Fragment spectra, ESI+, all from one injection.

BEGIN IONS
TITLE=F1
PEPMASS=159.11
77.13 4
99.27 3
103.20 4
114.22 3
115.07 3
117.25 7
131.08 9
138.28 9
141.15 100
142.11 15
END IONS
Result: Best ion formula, uncertain: C7H15N2O2+. The call may need more than this one scan. tR 423 s. Collision energy 35.

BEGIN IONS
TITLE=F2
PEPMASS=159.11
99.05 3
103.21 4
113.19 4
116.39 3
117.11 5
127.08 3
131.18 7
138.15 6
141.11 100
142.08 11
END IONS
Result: Best ion formula, uncertain: C7H15N2O2+. The call may need more than this one scan. tR 425 s. Collision energy 35.

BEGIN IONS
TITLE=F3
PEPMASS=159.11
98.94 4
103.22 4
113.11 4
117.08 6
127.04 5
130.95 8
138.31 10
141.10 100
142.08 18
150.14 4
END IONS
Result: Best ion formula, uncertain: C7H15N2O2+. The call may need more than this one scan. tR 427 s. Collision energy 35.

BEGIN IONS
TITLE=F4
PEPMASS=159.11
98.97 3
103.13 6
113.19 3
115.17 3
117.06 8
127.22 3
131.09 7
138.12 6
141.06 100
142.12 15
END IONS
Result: Best ion formula, uncertain: C7H15N2O2+. The call may need more than this one scan. tR 429 s. Collision energy 35.

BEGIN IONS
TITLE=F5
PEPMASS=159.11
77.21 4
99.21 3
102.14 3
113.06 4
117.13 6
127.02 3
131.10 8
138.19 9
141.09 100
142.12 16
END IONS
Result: Best ion formula, uncertain: C7H15N2O2+. The call may need more than this one scan. tR 430 s. Collision energy 35.

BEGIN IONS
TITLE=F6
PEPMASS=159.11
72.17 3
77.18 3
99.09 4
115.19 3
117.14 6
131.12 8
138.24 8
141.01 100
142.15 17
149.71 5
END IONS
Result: Best ion formula, uncertain: C7H15N2O2+. The call may need more than this one scan. tR 432 s. Collision energy 35.

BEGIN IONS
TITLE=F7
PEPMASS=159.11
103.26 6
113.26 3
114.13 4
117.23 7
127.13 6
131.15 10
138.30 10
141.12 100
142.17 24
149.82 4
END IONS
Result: Best ion formula, uncertain: C7H15N2O2+. The call may need more than this one scan. tR 434 s. Collision energy 35.

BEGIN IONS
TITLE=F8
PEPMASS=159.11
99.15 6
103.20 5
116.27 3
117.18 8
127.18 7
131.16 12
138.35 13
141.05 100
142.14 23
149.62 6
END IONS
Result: Best ion formula, uncertain: C7H15N2O2+. The call may need more than this one scan. tR 437 s. Collision energy 35.

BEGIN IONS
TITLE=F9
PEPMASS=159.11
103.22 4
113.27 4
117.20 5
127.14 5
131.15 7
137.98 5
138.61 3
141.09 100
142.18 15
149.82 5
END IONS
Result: Best ion formula, uncertain: C7H15N2O2+. The call may need more than this one scan. tR 439 s. Collision energy 35.

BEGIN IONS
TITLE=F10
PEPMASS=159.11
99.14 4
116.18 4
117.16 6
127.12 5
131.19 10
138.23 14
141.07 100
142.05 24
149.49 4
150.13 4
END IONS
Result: Best ion formula, uncertain: C7H15N2O2+. The call may need more than this one scan. tR 441 s. Collision energy 35.

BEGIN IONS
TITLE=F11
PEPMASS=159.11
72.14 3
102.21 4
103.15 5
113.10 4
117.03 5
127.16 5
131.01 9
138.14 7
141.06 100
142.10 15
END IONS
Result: Best ion formula, uncertain: C7H15N2O2+. The call may need more than this one scan. tR 445 s. Collision energy 35.

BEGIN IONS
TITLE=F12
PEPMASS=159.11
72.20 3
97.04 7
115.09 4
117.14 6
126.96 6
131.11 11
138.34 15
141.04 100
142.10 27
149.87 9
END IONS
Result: Best ion formula, uncertain: C7H15N2O2+. The call may need more than this one scan. tR 494 s. Collision energy 35.

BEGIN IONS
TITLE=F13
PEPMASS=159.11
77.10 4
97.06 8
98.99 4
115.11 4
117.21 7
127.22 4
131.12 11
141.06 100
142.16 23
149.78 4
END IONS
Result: Best ion formula, uncertain: C7H15N2O2+. The call may need more than this one scan. tR 495 s. Collision energy 35.

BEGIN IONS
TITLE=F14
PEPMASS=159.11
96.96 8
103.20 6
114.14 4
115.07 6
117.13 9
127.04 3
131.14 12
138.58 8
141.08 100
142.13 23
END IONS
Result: Best ion formula, uncertain: C7H15N2O2+. The call may need more than this one scan. Confidence 0.83. tR 499 s. Collision energy 35.
Candidates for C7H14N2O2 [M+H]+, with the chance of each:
- 0.48 N,N-dimethylmorpholine-4-carboxamide, CN(C)C(=O)N1CCOCC1
- 0.52 other

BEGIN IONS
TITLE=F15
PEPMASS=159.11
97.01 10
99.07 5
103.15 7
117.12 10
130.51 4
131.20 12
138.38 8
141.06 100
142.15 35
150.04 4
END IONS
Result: Best ion formula, uncertain: C7H15N2O2+. The call may need more than this one scan. tR 501 s. Collision energy 35.

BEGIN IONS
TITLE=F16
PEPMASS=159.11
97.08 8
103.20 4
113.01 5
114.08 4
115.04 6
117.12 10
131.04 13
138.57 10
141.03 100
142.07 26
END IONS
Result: Best ion formula, uncertain: C7H15N2O2+. The call may need more than this one scan. The spectrum may be mixed. tR 502 s. Collision energy 35.

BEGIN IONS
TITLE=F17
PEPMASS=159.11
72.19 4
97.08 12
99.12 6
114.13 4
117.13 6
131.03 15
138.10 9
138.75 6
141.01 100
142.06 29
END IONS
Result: Best ion formula, uncertain: C7H15N2O2+. The call may need more than this one scan. tR 507 s. Collision energy 35.

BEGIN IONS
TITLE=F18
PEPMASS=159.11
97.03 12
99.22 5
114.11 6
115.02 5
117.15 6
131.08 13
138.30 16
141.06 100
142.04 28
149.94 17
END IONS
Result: Best ion formula, uncertain: C7H15N2O2+. The call may need more than this one scan. tR 509 s. Collision energy 35.

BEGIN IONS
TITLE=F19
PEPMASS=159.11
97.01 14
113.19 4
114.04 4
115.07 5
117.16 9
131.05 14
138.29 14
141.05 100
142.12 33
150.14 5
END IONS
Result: Best ion formula, uncertain: C7H15N2O2+. The call may need more than this one scan. tR 511 s. Collision energy 35.

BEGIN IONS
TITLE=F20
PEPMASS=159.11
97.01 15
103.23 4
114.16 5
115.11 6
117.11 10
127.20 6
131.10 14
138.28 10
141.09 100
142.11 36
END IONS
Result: Best ion formula, uncertain: C7H15N2O2+. The call may need more than this one scan. tR 512 s. Collision energy 35.

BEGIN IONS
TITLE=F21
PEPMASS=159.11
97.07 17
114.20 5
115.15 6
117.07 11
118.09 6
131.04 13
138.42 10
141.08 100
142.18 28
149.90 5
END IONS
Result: Best ion formula, uncertain: C7H15N2O2+. The call may need more than this one scan. tR 514 s. Collision energy 35.

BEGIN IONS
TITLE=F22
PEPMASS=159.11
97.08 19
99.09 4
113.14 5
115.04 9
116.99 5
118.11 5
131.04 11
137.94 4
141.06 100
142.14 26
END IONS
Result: Best ion formula, uncertain: C7H15N2O2+. The call may need more than this one scan. tR 516 s. Collision energy 35.

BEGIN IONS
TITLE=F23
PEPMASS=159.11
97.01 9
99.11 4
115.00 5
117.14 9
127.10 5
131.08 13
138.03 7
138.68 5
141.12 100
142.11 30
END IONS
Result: Best ion formula, uncertain: C7H15N2O2+. The call may need more than this one scan. tR 519 s. Collision energy 35.

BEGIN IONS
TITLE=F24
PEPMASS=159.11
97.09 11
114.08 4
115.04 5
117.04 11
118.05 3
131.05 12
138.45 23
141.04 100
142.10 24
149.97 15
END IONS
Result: Best ion formula, uncertain: C7H15N2O2+. The call may need more than this one scan. tR 523 s. Collision energy 35.

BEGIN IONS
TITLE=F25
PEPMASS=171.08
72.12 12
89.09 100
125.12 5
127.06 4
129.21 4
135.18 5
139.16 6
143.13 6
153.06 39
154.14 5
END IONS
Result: Best ion formula, uncertain: C7H11N2O3+. The call may need more than this one scan. tR 555 s. Collision energy 35.

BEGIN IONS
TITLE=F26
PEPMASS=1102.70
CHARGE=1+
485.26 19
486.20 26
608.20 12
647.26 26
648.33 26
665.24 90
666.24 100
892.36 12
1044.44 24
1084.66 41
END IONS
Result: Best ion formula, uncertain: C56H100N3O18+. The call may need more than this one scan. Confidence 0.60. tR 557 s. Collision energy 35.

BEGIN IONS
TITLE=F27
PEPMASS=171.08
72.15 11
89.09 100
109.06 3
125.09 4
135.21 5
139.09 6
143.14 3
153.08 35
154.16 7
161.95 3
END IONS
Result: Best ion formula, uncertain: C7H11N2O3+. The call may need more than this one scan. tR 559 s. Collision energy 35.

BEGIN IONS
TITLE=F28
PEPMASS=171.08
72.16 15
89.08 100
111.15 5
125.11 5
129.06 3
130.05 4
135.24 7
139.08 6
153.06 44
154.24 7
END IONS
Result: Best ion formula, uncertain: C7H11N2O3+. The call may need more than this one scan. Confidence 0.55. tR 562 s. Collision energy 35.

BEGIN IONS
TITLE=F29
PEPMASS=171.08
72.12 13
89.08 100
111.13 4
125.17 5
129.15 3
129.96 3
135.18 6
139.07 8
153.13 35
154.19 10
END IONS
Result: Best ion formula, uncertain: C7H11N2O3+. The call may need more than this one scan. tR 578 s. Collision energy 35.

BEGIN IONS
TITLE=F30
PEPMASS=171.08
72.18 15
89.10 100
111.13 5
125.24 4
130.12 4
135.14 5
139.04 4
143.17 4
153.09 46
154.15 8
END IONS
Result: Best ion formula, uncertain: C7H11N2O3+. The call may need more than this one scan. tR 643 s. Collision energy 35.

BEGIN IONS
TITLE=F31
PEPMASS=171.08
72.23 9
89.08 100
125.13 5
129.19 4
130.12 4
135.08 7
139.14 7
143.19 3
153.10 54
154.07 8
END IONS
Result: Best ion formula, uncertain: C7H11N2O3+. The call may need more than this one scan. Confidence 0.64. tR 645 s. Collision energy 35.

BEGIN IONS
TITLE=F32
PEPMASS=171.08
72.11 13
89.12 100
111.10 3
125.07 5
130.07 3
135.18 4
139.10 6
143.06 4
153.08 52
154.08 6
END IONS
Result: Best ion formula, uncertain: C7H11N2O3+. The call may need more than this one scan. tR 647 s. Collision energy 35.

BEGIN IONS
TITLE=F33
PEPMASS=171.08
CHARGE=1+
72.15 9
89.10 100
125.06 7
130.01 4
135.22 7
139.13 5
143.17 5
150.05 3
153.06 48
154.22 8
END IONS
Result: Best ion formula, uncertain: C7H11N2O3+. The call may need more than this one scan. tR 653 s. Collision energy 35.

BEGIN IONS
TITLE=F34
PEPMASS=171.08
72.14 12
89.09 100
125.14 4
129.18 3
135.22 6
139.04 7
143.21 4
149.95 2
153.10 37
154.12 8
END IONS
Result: Best ion formula, uncertain: C7H11N2O3+. The call may need more than this one scan. tR 655 s. Collision energy 35.
